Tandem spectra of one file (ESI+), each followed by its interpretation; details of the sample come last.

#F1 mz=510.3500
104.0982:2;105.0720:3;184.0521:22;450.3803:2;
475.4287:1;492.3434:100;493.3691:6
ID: Ranked ion formulas (unconfirmed): C27H48N3O6+, score 0.16. Retention time: 509 s.

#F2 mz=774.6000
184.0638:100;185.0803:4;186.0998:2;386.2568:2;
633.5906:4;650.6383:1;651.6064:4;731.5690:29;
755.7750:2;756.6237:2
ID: Tentative composition C43H85NO8P+. A better scan would help confirm this. Estimated probability 0.69. Retention time: 1292 s.
Peaks:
633.5906 C38H82O4P+

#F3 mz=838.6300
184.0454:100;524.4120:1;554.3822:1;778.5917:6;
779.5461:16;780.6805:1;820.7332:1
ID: Tentative composition C48H89NO8P+. Retention time: 1301 s.

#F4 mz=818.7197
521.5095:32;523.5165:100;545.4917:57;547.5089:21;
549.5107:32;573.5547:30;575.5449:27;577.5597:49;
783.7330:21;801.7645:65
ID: Tentative composition C51H96NO6+. Retention time: 1622 s.

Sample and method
MS platform: LTQ Velos ETD
Method: LC-MS/MS lipidomics positive mode
Run type: pooled QC
Study: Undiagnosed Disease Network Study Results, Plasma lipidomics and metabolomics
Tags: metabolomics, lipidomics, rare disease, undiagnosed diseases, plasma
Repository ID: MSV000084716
